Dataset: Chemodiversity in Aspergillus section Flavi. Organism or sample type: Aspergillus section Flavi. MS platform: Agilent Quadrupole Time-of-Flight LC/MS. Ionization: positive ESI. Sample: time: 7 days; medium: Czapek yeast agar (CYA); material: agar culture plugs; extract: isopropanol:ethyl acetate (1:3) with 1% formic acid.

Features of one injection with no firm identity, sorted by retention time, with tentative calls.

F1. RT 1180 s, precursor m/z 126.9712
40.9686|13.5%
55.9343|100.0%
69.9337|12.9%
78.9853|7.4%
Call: Likely inorganic or metal-containing ion.

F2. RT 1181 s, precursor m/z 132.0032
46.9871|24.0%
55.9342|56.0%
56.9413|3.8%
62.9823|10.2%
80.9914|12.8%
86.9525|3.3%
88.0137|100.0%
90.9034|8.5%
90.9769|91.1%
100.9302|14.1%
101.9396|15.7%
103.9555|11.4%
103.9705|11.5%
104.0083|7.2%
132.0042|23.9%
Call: Likely inorganic or metal-containing ion. A better scan would help confirm this.

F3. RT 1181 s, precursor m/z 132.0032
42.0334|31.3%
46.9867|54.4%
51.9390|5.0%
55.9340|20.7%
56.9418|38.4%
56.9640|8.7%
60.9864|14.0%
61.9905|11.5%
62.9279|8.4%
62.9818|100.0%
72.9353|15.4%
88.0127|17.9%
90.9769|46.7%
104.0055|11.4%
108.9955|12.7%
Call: Likely inorganic or metal-containing ion.
